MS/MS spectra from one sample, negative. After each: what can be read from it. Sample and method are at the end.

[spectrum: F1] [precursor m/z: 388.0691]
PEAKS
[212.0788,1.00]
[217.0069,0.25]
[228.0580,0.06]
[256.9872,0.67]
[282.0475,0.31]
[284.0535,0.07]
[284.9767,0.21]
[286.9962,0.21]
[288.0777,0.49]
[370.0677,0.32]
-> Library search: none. Formula candidates: C16H14ClF3N3O3- (90% of fragment height). It comes off at 257 s. Energy setting: 30.

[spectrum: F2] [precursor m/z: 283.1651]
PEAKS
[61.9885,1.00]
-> Ion formula probably C14H23N2O4-. This scan alone may not settle the call. Estimated probability 0.88. The spectrum may be mixed. It comes off at 258 s. Energy setting: 30.

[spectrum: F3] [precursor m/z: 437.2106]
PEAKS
[88.0417,0.17]
[218.0984,1.00] = C16H12N-
-> [2M-H]- of C9H17NO5; best candidate, uncertain: pantothenic acid, CC(C)(CO)C(O)C(=O)NCCC(=O)O. Another ion of the same compound would help confirm this. Estimated probability 0.56. It comes off at 258 s. Energy setting: 30.

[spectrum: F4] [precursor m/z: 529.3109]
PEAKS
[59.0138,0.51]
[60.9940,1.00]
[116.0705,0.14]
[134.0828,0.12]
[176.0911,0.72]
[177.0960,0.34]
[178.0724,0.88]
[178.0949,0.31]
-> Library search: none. Formula: undetermined. Fragments with one fitting formula: 134.0828 C5H12NO3-, 116.0705 C5H10NO2-, 59.0138 C2H3O2-. It comes off at 261 s. Energy setting: 30.

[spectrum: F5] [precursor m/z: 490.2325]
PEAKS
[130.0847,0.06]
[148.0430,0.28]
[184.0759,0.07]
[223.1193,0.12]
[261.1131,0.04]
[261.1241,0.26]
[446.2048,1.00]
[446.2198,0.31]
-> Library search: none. Formula: undetermined. It comes off at 263 s. Energy setting: 30.

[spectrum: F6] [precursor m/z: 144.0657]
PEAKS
[41.9988,1.00] = CNO-
[61.9867,0.14]
[82.0331,0.24]
-> Ion formula probably C6H10NO3-. Estimated probability 0.89. It comes off at 264 s. Energy setting: 30.

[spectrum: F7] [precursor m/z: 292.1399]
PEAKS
[59.0140,0.06] = C2H3O2-
[130.0871,1.00] = C6H12NO2-
[174.9967,0.35]
-> Ion C12H22NO7-, likely [M-H]- of C12H23NO7; structure open. Estimated probability 0.82. It comes off at 267 s. Energy setting: 30.
Possible structures for C12H23NO7 [M-H]- (probability): CCC(C)C(N)C(=O)OCC1OC(O)C(O)C(O)C1O, p=0.15; CC(C)CC(N)C(=O)OC1C(O)C(O)OC(CO)C1O, p=0.04; CC(C)CC(N)C(=O)OCC1OC(O)C(O)C(O)C1O, p=0.04; other, p=0.77

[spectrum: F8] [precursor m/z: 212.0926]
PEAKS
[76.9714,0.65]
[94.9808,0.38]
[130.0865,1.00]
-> Ion C10H14NO4-, likely [M-H]- of C10H15NO4; structure open. Much of the strong signal is not assigned to this ion. It comes off at 268 s. Energy setting: 30.

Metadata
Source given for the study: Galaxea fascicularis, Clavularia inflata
Mass spectrometer: ABI Sciex 6600 TripleTOF
Time: 72 h
Treatment: heat stress (33 °C)
Material: whole coral holobiont
Method: HILIC, negative mode
Data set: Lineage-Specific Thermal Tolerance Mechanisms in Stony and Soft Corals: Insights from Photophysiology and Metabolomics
